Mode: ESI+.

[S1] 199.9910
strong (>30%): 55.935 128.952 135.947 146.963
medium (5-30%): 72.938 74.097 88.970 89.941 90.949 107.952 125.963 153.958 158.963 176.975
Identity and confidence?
Likely inorganic or metal-containing ion. Confidence 0.80. Observed at 259 s.

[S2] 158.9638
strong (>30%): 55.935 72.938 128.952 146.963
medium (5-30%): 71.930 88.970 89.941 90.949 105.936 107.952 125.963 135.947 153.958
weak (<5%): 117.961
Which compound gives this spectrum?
Likely inorganic or metal-containing ion. Confidence 0.80. Observed at 259 s.

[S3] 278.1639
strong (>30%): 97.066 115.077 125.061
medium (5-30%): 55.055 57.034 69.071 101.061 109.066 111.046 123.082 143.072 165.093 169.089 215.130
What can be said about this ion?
Ion C12H24NO6+, likely [M+NH4]+ of C12H20O6; structure open. This scan alone may not settle the call. Confidence 0.72. Observed at 259 s.

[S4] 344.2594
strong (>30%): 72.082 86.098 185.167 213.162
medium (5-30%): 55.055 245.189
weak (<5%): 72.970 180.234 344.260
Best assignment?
Ion formula probably C17H34N3O4+. This scan alone may not settle the call. Confidence 0.58. Observed at 260 s.

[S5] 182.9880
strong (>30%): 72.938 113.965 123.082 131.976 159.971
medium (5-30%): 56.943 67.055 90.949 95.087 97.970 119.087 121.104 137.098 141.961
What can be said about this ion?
Likely inorganic or metal-containing ion. Confidence 0.80. Observed at 260 s.

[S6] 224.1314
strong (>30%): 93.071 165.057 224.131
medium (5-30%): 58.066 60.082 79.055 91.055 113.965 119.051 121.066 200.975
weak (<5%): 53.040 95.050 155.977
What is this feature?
Mass differences fit C3H9N to 165.057. Ion formula probably C12H18NO3+. This scan alone may not settle the call. Confidence 0.88. Observed at 261 s.

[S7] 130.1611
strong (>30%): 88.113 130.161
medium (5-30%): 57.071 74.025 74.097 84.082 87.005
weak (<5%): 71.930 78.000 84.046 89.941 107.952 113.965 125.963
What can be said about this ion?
Mass differences fit C3H6 to 88.113, C4H8 to 74.097. Fragments with one fitting formula: 88.113 C5H14N+, 74.097 C4H12N+, 57.071 C4H9+. Formula: undetermined. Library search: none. Observed at 261 s.

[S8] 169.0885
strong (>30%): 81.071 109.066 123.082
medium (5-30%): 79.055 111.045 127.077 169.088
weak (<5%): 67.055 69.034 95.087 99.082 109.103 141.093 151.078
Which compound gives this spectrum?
Mass differences fit CH2O2 to 123.082, C2H4O2 to 109.066. Ion C9H13O3+, likely [M+H]+ of C9H12O3; structure open. This scan alone may not settle the call. Confidence 0.74. Observed at 261 s.
Chance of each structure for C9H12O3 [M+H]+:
3-methyl-2-(3-oxobutyl)-2H-furan-5-one, CC(=O)CCC1OC(=O)C=C1C: 22%
3,5-dimethyl-5-(2-oxopropyl)furan-2-one, CC(=O)CC1(C)C=C(C)C(=O)O1: 12%
CC(=O)CCC1=C(C)COC1=O (in silico): 4%
something else: 62%

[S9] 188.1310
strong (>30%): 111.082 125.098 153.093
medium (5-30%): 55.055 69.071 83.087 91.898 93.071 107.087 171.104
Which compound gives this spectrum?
Mass differences fit NH3 to 171.104, H2O + NH3 to 153.093. Ion formula probably C9H18NO3+. This scan alone may not settle the call. Confidence 0.70. Observed at 262 s.

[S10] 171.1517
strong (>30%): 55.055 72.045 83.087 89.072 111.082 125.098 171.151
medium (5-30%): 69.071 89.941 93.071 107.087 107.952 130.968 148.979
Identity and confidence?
Fragments with one fitting formula: 89.072 C3H9N2O+, 83.087 C6H11+, 72.045 C3H6NO+, 69.071 C5H9+, 55.055 C4H7+. Ranked ion formulas (unconfirmed): C9H19N2O+, score 0.26. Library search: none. Observed at 262 s.

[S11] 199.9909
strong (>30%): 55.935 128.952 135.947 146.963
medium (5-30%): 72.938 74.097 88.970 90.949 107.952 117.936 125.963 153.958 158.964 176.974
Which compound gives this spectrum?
Likely inorganic or metal-containing ion. Confidence 0.80. Observed at 262 s.

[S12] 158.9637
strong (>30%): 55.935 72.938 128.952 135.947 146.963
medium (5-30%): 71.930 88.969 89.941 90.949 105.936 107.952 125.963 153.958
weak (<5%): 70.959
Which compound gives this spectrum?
Likely inorganic or metal-containing ion. Confidence 0.80. Observed at 263 s.

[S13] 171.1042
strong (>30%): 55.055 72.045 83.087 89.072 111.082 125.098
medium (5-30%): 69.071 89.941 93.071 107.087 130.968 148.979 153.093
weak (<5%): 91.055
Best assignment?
Mass differences fit H2O to 153.093, CH2O2 to 125.098, C2H4O2 to 111.082, CH2O2 + H2O to 107.087. Ion formula probably C9H15O3+. This scan alone may not settle the call. Confidence 0.83. Observed at 264 s.

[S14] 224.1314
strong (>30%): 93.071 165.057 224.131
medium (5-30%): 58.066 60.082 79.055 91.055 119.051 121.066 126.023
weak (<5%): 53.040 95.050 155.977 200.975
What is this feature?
Mass differences fit C3H9N to 165.057. Ion formula probably C12H18NO3+. This scan alone may not settle the call. Confidence 0.69. Observed at 264 s.

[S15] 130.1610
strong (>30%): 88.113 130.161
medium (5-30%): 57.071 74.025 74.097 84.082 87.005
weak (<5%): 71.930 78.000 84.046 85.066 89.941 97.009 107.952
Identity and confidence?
Mass differences fit C3H6 to 88.113, C4H8 to 74.097. Ion formula C8H20N+; adduct and structure open. Likely class: Organonitrogen compounds. This scan alone may not settle the call. Confidence 0.91. Observed at 265 s.

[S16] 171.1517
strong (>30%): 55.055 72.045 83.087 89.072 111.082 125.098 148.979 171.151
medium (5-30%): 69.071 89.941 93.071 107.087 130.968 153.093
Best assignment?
Fragments with one fitting formula: 89.072 C3H9N2O+, 83.087 C6H11+, 72.045 C3H6NO+, 69.071 C5H9+, 55.055 C4H7+. Formula: undetermined. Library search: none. Observed at 265 s.

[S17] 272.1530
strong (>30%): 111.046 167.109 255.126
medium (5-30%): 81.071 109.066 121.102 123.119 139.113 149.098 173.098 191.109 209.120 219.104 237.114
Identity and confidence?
Mass differences fit NH3 to 255.126, H2O + NH3 to 237.114. Ion formula probably C13H22NO5+. This scan alone may not settle the call. Confidence 0.57. Observed at 266 s.

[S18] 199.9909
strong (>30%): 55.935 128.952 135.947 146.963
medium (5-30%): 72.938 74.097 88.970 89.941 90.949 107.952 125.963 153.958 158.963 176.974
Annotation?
Likely inorganic or metal-containing ion. Confidence 0.80. Observed at 266 s.

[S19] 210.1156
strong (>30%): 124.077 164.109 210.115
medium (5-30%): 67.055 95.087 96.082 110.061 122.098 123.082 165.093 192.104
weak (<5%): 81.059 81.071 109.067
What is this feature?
Mass differences fit H2O to 192.104, CH2O2 to 164.109. Ion formula probably C11H16NO3+. This scan alone may not settle the call. Confidence 0.74. Observed at 267 s.

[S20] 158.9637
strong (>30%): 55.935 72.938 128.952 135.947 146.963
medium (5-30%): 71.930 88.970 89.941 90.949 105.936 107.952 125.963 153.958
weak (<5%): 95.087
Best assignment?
Likely inorganic or metal-containing ion. Confidence 0.80. Observed at 267 s.

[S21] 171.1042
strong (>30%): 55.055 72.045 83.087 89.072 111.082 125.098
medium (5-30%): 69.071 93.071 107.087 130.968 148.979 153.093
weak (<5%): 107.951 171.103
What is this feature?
Mass differences fit H2O to 153.093, CH2O2 to 125.098, C2H4O2 to 111.082, CH2O2 + H2O to 107.087. Ion formula probably C9H15O3+. This scan alone may not settle the call. Confidence 0.83. Observed at 267 s.

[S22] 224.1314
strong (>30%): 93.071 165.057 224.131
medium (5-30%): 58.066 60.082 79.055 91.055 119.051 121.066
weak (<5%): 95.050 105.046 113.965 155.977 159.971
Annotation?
Mass differences fit C3H9N to 165.057. Ion formula probably C12H18NO3+. This scan alone may not settle the call. Confidence 0.86. Observed at 267 s.
Chance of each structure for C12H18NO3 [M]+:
tyrosine betaine, C[N+](C)(C)C(Cc1ccc(O)cc1)C(=O)O: 8%
C[N+](C)(C)CC(OC(=O)O)c1ccccc1 (in silico): 4%
something else: 88%

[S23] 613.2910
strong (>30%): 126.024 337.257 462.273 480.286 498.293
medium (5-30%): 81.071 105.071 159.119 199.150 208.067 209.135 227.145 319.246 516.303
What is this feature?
Tentatively 3-Sulfocholyltaurine, CC(CCC(=O)NCCS(=O)(=O)O)C1CCC2C3C(O)CC4CC(OS(=O)(=O)O)CCC4(C)C3CC(O)C12C or a related isomer (C26H45NO10S2, [M+NH4]+). Likely class: Steroids and steroid derivatives. Confidence 0.52. Observed at 268 s.
Chance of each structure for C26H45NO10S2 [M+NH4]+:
3-Sulfocholyltaurine, CC(CCC(=O)NCCS(=O)(=O)O)C1CCC2C3C(O)CC4CC(OS(=O)(=O)O)CCC4(C)C3CC(O)C12C: 26%
CC(CCC(=O)NCCS(=O)(=O)O)C1CCC2C3C(OS(=O)(=O)O)CC4CC(O)CCC4(C)C3CC(O)C12C: 16%
something else: 58%

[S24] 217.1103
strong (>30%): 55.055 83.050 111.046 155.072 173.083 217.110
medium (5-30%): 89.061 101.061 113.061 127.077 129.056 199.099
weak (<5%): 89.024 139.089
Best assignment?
Mass differences fit H2O to 199.099, C6H10O5 to 55.055. Ion formula probably C10H17O5+. This scan alone may not settle the call. Confidence 0.74. Observed at 268 s.
Chance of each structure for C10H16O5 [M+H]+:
Lactone G (AA-DEG), O=C1CCCCC(=O)OCCOCCO1: 39%
something else: 61%

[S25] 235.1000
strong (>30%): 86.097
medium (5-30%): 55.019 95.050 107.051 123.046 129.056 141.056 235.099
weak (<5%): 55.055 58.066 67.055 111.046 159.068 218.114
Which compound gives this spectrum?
Fragments with one fitting formula: 55.019 C3H3O+. Formula: undetermined. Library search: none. Observed at 269 s.

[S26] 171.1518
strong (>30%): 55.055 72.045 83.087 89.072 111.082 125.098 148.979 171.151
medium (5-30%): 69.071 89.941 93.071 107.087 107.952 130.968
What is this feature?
Fragments with one fitting formula: 89.072 C3H9N2O+, 83.087 C6H11+, 72.045 C3H6NO+, 69.071 C5H9+, 55.055 C4H7+. Formula: undetermined. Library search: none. Observed at 269 s.

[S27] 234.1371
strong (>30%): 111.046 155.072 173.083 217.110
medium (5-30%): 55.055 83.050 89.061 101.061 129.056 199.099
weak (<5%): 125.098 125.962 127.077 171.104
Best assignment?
Mass differences fit NH3 to 217.110. Ion formula probably C10H20NO5+. This scan alone may not settle the call. Observed at 269 s.

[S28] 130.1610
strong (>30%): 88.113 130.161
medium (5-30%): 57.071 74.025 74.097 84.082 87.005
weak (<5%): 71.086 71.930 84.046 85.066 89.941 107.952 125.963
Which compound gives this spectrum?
Mass differences fit C3H6 to 88.113, C4H8 to 74.097. Ion formula C8H20N+; adduct and structure open. This scan alone may not settle the call. Confidence 0.93. Observed at 269 s.

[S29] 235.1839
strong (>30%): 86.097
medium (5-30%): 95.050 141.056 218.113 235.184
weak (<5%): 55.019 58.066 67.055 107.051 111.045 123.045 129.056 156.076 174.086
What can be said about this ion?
Ion C14H23N2O+, likely [M+H]+ of C14H22N2O; structure open. This scan alone may not settle the call. Confidence 0.89. Observed at 269 s.

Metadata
Organism: Mus musculus
Instrument: Q Exactive
Study: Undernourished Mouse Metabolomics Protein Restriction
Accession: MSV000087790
